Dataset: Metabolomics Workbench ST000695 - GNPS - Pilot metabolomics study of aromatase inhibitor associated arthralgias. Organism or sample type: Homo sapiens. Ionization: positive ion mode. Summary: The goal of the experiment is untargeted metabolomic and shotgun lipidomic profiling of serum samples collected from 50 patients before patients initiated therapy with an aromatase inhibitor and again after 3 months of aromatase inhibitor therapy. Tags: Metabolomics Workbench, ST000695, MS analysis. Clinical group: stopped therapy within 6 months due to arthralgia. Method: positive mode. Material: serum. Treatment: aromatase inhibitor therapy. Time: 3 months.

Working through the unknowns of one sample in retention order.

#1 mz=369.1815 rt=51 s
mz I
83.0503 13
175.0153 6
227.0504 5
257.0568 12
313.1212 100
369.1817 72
Best ion formula, uncertain: C21H25N2O4+. A better scan would help confirm this.

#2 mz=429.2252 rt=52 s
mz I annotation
59.0630 17
91.0534 3
105.0724 5
117.0672 4
119.0850 100 C9H11+
133.0662 14
133.1012 73 C10H13+
135.0809 8 C9H11O+
195.0274 6
207.0886 24
313.1217 47 C22H17O2+ (C3H16O4 lost)
369.1842 63
411.1738 5
412.2691 3
Best ion formula, uncertain: C25H33O6+. A better scan would help confirm this.

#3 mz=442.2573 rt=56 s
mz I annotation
119.0860 27 C9H11+
129.0578 1
133.0639 4
133.1005 1 C10H13+
135.0774 2
135.0869 2
159.1138 2
207.1001 1
217.1239 1
247.1318 1 C15H19O3+ (C11H17NO2 lost)
263.1264 7
397.1995 24 C24H29O5+ (C2H7N lost)
425.3099 4
442.2572 100 C26H36NO5+ (precursor)
Best ion formula, uncertain: C26H36NO5+.

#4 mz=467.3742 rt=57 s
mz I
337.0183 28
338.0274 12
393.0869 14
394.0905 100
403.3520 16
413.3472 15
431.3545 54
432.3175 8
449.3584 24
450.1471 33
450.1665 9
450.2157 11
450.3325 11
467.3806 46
Best ion formula, uncertain: C28H51O5+. A better scan would help confirm this.

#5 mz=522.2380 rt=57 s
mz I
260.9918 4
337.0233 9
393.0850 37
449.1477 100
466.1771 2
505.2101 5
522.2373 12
Tentative formulas, best first: C23H40NO10S+ (score 0.39, explains 100%).

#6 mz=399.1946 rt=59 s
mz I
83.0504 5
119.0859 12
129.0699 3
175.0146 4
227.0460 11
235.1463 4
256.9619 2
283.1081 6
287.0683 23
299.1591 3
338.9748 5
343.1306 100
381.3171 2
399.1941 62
Small ions: 119.0859 C9H11+, 83.0504 C5H7O+.

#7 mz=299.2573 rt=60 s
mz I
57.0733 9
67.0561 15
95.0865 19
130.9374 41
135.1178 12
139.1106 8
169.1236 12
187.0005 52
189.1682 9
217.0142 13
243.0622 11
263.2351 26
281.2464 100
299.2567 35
Composition C18H35O3+; not identified further. A better scan would help confirm this.

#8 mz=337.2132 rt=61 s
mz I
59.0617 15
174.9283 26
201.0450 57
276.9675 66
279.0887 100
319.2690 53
Best ion formula, uncertain: C18H34KO3+. Another ion of the same compound would help confirm this.
